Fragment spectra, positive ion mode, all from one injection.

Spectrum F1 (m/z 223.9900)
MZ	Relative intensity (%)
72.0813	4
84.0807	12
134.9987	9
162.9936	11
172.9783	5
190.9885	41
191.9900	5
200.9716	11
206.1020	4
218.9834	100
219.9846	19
Reads as metal adduct ion. RT = 0.2 min

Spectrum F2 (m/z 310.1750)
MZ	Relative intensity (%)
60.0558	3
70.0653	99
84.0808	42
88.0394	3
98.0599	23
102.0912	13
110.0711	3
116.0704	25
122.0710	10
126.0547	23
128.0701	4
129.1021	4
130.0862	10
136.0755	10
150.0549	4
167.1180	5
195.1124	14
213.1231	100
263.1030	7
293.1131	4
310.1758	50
Likely Pro-Pro-Pro, O=C(O)C1CCCN1C(=O)C1CCCN1C(=O)C1CCCN1 or a close isomer (C15H23N3O4, [M+H]+). RT = 0.4 min.
Structure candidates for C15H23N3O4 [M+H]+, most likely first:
Pro-Pro-Pro, O=C(O)C1CCCN1C(=O)C1CCCN1C(=O)C1CCCN1 0.76
not listed 0.24
Peak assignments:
310.1758 precursor
213.1231 C10H17N2O3+ loss of C5H7NO
195.1124 C10H15N2O2+
167.1180 C9H15N2O+
150.0549 C8H8NO2+
136.0755 C8H10NO+
130.0862 C6H12NO2+
126.0547 C6H8NO2+
122.0710 C6H8N3+
116.0704 C5H10NO2+
102.0912 C5H12NO+
98.0599 C5H8NO+
84.0808 C5H10N+
70.0653 C4H8N+

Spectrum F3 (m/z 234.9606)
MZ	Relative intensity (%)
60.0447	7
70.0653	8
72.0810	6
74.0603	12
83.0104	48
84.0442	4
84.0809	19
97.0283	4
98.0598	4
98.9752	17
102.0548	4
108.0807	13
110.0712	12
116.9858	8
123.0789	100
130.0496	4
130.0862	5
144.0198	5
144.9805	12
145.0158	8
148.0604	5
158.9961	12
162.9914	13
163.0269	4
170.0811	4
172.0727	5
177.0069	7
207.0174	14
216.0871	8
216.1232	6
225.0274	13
Reads as inorganic or metal-containing ion. A better scan would help confirm this. RT = 0.2 min

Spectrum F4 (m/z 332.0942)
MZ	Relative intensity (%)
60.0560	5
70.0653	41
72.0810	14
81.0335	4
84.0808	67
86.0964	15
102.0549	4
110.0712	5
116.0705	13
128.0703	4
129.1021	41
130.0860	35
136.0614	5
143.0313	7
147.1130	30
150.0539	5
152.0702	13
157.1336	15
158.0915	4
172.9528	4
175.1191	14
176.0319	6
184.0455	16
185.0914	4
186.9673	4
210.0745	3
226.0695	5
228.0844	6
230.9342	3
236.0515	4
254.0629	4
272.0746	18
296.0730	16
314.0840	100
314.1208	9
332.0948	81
Tentatively CC(=O)NC1CC(O)(C(=O)O)OC(C(O)C(O)CO)C1O or a related isomer (C11H19NO9, [M+Na]+). RT = 0.3 min.
Structure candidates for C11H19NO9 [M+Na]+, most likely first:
N-acetylneuraminate, CC(=O)NC1C(O)CC(O)(C(=O)O)OC1C(O)C(O)CO 0.28
CC(=O)NC(O)(CC(=O)C(=O)O)CC(O)C(O)C(O)CO 0.08
CC(=O)N(O)C1C(O)CC(O)(C(=O)O)OC1CC(O)CO 0.07
CC(=O)NC1CC(O)(C(=O)O)OC(C(O)C(O)CO)C1O 0.07
not listed 0.50
Peak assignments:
332.0948 precursor
314.0840 C11H17NNaO8+ loss of H2O
272.0746 C9H15NNaO7+ loss of C2H4O2
228.0844 C8H15NNaO5+
184.0455 C4H10NO7+
152.0702 C8H10NO2+
150.0539 C8H8NO2+
143.0313 C4H8NaO4+
130.0860 C6H12NO2+
116.0705 C5H10NO2+
86.0964 C5H12N+
84.0808 C5H10N+
81.0335 C5H5O+
72.0810 C4H10N+
70.0653 C4H8N+

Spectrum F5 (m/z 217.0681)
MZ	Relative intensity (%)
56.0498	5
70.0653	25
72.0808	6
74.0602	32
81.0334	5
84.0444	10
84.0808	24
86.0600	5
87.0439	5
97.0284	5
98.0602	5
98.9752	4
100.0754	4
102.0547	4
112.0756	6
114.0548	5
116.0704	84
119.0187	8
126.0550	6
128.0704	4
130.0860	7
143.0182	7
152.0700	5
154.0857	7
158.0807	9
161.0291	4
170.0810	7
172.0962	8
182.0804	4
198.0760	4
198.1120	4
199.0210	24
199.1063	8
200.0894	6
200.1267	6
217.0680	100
Low-mass fragments fit 126.0550 C6H8NO2+, 114.0548 C5H8NO2+, 112.0756 C6H10NO+, 98.0602 C5H8NO+, 87.0439 C4H7O2+, 86.0600 C4H8NO+, 84.0444 C4H6NO+, 81.0334 C5H5O+, 74.0602 C3H8NO+, 70.0653 C4H8N+, 56.0498 C3H6N+. RT = 0.3 min

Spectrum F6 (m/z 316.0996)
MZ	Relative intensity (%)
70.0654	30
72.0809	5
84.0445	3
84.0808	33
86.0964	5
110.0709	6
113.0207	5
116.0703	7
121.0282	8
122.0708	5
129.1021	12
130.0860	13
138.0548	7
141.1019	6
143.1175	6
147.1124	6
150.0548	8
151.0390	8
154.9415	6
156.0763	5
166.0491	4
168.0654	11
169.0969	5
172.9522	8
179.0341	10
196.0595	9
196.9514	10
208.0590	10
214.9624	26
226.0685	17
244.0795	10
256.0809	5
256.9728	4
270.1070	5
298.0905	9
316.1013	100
[M+Na]+ of C11H19NO8; best candidate, uncertain: N-Acetylmuramic Acid, CC(=O)NC1C(O)OC(CO)C(O)C1OC(C)C(=O)O. Class: Organooxygen compounds. A better scan would help confirm this. RT = 0.3 min.
Structure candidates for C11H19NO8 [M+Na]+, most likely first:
N-Acetylmuramic Acid, CC(=O)NC1C(O)OC(CO)C(O)C1OC(C)C(=O)O 0.71
not listed 0.29
Peak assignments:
316.1013 precursor
298.0905 C11H17NNaO7+ loss of H2O
256.0809 C11H14NO6+ loss of H5NaO2
244.0795 C8H15NNaO6+ loss of C3H4O2
226.0685 C8H13NNaO5+ loss of C3H6O3
196.0595 C9H10NO4+
179.0341 C9H7O4+
168.0654 C8H10NO3+
166.0491 C8H8NO3+
151.0390 C8H7O3+
150.0548 C8H8NO2+
138.0548 C7H8NO2+
130.0860 C6H12NO2+
121.0282 C7H5O2+
116.0703 C5H10NO2+
113.0207 C3H6NaO3+
86.0964 C5H12N+
84.0808 C5H10N+
84.0445 C4H6NO+
72.0809 C4H10N+
70.0654 C4H8N+

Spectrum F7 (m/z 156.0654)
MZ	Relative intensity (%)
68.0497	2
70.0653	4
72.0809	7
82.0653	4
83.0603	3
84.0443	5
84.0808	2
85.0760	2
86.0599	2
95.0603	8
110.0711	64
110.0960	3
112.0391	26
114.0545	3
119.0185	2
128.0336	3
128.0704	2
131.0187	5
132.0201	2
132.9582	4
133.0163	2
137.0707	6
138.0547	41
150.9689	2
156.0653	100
Composition C7H10NO3+; not identified further. A better scan would help confirm this. RT = 0.3 min.
Peak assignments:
156.0653 precursor
138.0547 C7H8NO2+ loss of H2O
128.0336 C5H6NO3+ loss of C2H4
114.0545 C5H8NO2+ loss of C2H2O
112.0391 C5H6NO2+ loss of C2H4O
84.0443 C4H6NO+ loss of C3H4O2
82.0653 C5H8N+ loss of C2H2O3
72.0809 C4H10N+ loss of C3O3
70.0653 C4H8N+ loss of C3H2O3

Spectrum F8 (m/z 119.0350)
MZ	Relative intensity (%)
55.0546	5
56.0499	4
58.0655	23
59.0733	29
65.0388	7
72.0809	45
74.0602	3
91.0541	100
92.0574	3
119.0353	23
Composition C5H3N4+; not identified further. This ion alone may not settle the call. RT = 0.4 min

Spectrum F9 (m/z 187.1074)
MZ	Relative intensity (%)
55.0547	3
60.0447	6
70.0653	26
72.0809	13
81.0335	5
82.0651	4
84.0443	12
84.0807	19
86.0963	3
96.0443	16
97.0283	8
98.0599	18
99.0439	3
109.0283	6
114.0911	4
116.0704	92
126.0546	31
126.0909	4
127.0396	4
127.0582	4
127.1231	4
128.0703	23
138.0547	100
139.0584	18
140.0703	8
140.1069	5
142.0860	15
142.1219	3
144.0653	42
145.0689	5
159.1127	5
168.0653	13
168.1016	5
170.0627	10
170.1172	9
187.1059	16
Likely formula C8H14N2O3 ([M+H]+, ion C8H15N2O3+). RT = 0.4 min.
Structure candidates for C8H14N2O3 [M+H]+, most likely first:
Alanyl-proline, CC(N)C(=O)N1CCCC1C(=O)O 0.34
not listed 0.66
Peak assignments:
187.1059 precursor
159.1127 C7H15N2O2+ loss of CO
144.0653 C6H10NO3+ loss of C2H5N
142.0860 C7H12NO2+ loss of CH3NO
140.0703 C7H10NO2+ loss of CH5NO
138.0547 C7H8NO2+ loss of CH7NO
128.0703 C6H10NO2+ loss of C2H5NO
126.0909 C7H12NO+ loss of CH3NO2
126.0546 C6H8NO2+ loss of C2H7NO
116.0704 C5H10NO2+ loss of C3H5NO
114.0911 C6H12NO+ loss of C2H3NO2
109.0283 C6H5O2+ loss of C2H10N2O
98.0599 C5H8NO+ loss of C3H7NO2
97.0283 C5H5O2+ loss of C3H10N2O
96.0443 C5H6NO+ loss of C3H9NO2
84.0807 C5H10N+
84.0443 C4H6NO+
82.0651 C5H8N+
81.0335 C5H5O+
72.0809 C4H10N+
70.0653 C4H8N+
60.0447 C2H6NO+

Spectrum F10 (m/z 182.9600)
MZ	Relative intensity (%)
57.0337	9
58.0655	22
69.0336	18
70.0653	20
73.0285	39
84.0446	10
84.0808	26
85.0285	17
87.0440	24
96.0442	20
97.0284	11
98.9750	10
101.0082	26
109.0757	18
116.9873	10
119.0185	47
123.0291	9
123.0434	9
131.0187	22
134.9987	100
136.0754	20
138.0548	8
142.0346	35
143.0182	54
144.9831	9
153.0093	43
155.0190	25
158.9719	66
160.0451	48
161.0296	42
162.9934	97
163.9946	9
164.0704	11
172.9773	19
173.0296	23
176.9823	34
Not annotated. RT = 0.2 min

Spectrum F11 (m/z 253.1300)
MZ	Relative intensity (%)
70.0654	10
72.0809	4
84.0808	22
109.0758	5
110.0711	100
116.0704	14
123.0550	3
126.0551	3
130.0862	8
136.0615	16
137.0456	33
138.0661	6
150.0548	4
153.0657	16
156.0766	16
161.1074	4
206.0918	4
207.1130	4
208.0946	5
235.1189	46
Tentatively Histidylproline, NC(Cc1c[nH]cn1)C(=O)N1CCCC1C(=O)O or a related isomer (C11H16N4O3, [M+H]+). RT = 0.3 min.
Structure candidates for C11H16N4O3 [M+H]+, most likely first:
Histidylproline, NC(Cc1c[nH]cn1)C(=O)N1CCCC1C(=O)O 0.59
not listed 0.41
Peak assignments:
235.1189 C11H15N4O2+ loss of H2O
156.0766 C6H10N3O2+ loss of C5H7NO
153.0657 C7H9N2O2+
150.0548 C8H8NO2+
138.0661 C6H8N3O+
137.0456 C5H5N4O+
130.0862 C6H12NO2+
116.0704 C5H10NO2+
110.0711 C5H8N3+
109.0758 C6H9N2+
84.0808 C5H10N+
72.0809 C4H10N+
70.0654 C4H8N+

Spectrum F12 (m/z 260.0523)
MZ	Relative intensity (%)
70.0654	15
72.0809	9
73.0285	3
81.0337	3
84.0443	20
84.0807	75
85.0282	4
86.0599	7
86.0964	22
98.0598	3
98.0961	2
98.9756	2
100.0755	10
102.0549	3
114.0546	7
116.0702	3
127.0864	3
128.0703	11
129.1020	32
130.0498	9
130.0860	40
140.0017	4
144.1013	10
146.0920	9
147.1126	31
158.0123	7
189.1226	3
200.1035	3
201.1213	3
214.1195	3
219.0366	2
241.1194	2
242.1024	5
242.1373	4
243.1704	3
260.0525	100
Best ion formula, uncertain: C6H15NO8P+. This spectrum alone may not be enough to confirm it. RT = 0.3 min.
Structure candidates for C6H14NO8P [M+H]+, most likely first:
glycero-3-phosphoserine, NC(COP(=O)(O)OCC(O)CO)C(=O)O 0.52
NC(COP(=O)(O)OC(CO)CO)C(=O)O 0.03
not listed 0.45
Peak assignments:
260.0525 precursor
130.0860 C6H12NO2+
130.0498 C5H8NO3+
128.0703 C6H10NO2+
116.0702 C5H10NO2+
114.0546 C5H8NO2+
100.0755 C5H10NO+
86.0964 C5H12N+
86.0599 C4H8NO+
85.0282 C4H5O2+
84.0807 C5H10N+
84.0443 C4H6NO+
81.0337 C5H5O+
72.0809 C4H10N+
70.0654 C4H8N+

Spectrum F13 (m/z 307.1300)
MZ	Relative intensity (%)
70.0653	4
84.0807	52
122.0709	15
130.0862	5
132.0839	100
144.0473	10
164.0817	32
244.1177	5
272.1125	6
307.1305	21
Low-mass fragments fit 122.0709 C6H8N3+, 84.0807 C5H10N+. RT = 0.4 min

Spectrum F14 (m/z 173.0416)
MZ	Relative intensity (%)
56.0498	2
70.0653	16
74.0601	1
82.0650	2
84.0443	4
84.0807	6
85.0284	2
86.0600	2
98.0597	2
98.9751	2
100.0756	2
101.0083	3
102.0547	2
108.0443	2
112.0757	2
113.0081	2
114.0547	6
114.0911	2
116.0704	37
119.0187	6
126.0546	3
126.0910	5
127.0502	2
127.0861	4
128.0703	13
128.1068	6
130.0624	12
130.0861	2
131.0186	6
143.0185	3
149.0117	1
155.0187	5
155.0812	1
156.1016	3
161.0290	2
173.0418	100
Low-mass fragments fit 127.0502 C5H7N2O2+. RT = 0.3 min

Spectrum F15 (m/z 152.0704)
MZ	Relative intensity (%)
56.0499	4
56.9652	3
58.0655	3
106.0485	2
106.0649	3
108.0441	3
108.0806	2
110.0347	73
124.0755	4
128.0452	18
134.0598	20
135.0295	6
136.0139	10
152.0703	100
Best ion formula, uncertain: C8H10NO2+. RT = 0.3 min

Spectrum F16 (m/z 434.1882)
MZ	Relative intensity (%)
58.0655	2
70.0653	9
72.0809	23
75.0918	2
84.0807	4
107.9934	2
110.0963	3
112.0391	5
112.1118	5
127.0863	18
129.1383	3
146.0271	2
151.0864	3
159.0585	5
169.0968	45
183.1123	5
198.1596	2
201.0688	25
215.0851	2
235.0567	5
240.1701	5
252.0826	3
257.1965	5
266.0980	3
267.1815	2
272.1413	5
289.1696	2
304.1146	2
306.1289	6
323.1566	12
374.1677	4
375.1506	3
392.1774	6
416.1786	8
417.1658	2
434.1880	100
Likely formula C17H31N5O4S2 ([M+H]+, ion C17H32N5O4S2+). Class: Carboxylic acids and derivatives. RT = 0.4 min.
Peak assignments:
434.1880 precursor
416.1786 C17H30N5O3S2+ loss of H2O
392.1774 C15H30N5O3S2+ loss of C2H2O
375.1506 C15H27N4O3S2+ loss of C2H5NO
374.1677 C15H28N5O2S2+ loss of C2H4O2
323.1566 C12H27N4O2S2+
306.1289 C12H24N3O2S2+
304.1146 C12H22N3O2S2+
289.1696 C12H25N4O2S+
272.1413 C12H22N3O2S+
267.1815 C13H23N4O2+
266.0980 C9H20N3O2S2+
257.1965 C12H25N4O2+
252.0826 C8H18N3O2S2+
240.1701 C12H22N3O2+
198.1596 C10H20N3O+
183.1123 C9H15N2O2+
169.0968 C8H13N2O2+
159.0585 C6H11N2OS+
151.0864 C8H11N2O+
146.0271 C5H8NO2S+
129.1383 C7H17N2+
127.0863 C6H11N2O+
112.1118 C7H14N+
112.0391 C5H6NO2+
110.0963 C7H12N+
107.9934 C2H6NS2+
84.0807 C5H10N+
75.0918 C3H11N2+
72.0809 C4H10N+
70.0653 C4H8N+
58.0655 C3H8N+

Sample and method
Organism or sample type: Mus musculus
MS platform: Q Exactive
Sleep: ad libitum
Treatment: BBS (control)
Latitude and longitude as deposited: 42.06 N, 87.67 W
Time: pre sleep deprivation
Material: stool
Extract: methanol-water (1:1)
Method: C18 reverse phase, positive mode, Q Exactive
Strain: C57BL/6N
Project: ONR Primary - Stool
Repository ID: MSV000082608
